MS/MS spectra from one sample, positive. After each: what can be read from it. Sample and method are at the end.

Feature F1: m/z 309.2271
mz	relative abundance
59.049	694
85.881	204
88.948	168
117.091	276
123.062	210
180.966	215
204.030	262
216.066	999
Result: Tentative composition C15H33O6+. Eluted at 1965 s.

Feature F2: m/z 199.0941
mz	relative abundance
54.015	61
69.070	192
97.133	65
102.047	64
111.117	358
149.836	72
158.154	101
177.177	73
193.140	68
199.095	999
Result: Small ions: 69.070 C5H9+. No confident formula. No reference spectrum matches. Eluted at 1966 s.

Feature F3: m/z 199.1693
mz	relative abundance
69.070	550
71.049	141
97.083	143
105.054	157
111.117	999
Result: Likely formula C12H22O2 ([M+H]+, ion C12H23O2+). Eluted at 2014 s.
Possible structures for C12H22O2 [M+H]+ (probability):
- 0.28 1-Octen-3-yl butyrate, C=CC(CCCCC)OC(=O)CCC
- 0.72 other
Fragment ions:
- 111.117: C8H15+
- 71.049: C4H7O+
- 69.070: C5H9+

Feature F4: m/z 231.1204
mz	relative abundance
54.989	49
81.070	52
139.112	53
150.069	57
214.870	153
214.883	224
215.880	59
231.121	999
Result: Small ions: 81.070 C6H9+. No confident formula. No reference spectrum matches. Eluted at 2045 s.

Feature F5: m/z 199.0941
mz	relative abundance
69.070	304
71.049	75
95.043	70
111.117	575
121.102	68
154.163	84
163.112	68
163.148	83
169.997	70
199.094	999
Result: Small ions: 71.049 C4H7O+, 69.070 C5H9+. No confident formula. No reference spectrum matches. Eluted at 2053 s.

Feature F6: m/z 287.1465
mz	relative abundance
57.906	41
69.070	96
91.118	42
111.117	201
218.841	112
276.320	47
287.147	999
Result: Small ions: 111.117 C8H15+, 69.070 C5H9+. No confident formula. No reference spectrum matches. Eluted at 2059 s.

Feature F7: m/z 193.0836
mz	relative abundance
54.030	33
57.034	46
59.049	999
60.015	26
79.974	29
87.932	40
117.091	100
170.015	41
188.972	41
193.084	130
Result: Small ions: 117.091 C6H13O2+, 59.049 C3H7O+. Ranked ion formulas (unconfirmed): C9H14NaO3+ (58% of fragment height). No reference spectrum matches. Eluted at 2060 s.

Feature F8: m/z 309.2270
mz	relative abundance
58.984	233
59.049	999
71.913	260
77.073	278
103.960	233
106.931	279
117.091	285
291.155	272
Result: [M+H]+ of C15H32O6, probably PPG (5), CC(O)COC(C)COC(C)COC(C)COC(C)CO. Eluted at 2062 s.

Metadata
Sample metadata: method: laboratory 24; run type: blank
Dataset: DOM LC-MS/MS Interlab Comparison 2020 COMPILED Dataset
